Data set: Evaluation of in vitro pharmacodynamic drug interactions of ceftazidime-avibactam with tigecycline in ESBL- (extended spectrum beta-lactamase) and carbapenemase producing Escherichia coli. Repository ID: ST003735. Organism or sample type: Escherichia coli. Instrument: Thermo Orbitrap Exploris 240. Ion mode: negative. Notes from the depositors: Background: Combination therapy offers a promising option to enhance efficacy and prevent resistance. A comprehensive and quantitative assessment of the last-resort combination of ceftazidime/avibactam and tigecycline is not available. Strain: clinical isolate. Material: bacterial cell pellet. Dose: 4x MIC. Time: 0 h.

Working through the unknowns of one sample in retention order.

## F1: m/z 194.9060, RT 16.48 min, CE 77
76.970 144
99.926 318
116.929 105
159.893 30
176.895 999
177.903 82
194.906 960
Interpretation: Likely inorganic or metal-containing ion. Estimated probability 0.80.

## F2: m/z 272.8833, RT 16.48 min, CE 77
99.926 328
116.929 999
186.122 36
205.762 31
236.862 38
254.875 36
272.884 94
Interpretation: Likely inorganic or metal-containing ion. This scan alone may not settle the call. Estimated probability 0.78.

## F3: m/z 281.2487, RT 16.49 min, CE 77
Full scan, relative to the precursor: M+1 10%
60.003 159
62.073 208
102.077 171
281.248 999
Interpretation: Ion formula C18H33O2-; adduct and structure open.

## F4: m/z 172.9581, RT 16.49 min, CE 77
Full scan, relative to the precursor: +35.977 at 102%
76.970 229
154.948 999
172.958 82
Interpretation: Likely inorganic or metal-containing ion. Estimated probability 0.65.

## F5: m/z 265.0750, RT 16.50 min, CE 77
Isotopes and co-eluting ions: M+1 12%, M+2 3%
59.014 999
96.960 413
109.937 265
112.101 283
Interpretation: Ion formula C10H17O6S-; adduct and structure open. This scan alone may not settle the call. Estimated probability 0.92.
Peak formulas, by exact mass: 96.960 HO4S- | 59.014 C2H3O2-

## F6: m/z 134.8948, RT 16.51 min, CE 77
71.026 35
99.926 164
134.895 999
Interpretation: Likely inorganic or metal-containing ion. This scan alone may not settle the call. Estimated probability 0.78.

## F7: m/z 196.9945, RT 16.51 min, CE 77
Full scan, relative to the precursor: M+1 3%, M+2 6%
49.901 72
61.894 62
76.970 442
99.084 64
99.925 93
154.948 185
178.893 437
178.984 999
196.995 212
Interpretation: Likely inorganic or metal-containing ion. Estimated probability 0.80.

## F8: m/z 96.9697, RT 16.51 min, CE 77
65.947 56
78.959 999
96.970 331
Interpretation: Tentative composition CH2ClO3-. This scan alone may not settle the call. Estimated probability 0.88.
Ranked candidates for CH3ClO3 [M-H]-: chloromethanetriol, OC(O)(O)Cl (0.22) | other (0.78)
Peak formulas, by exact mass: 96.970 CH2ClO3- (precursor) | 78.959 CClO2- loss of H2O
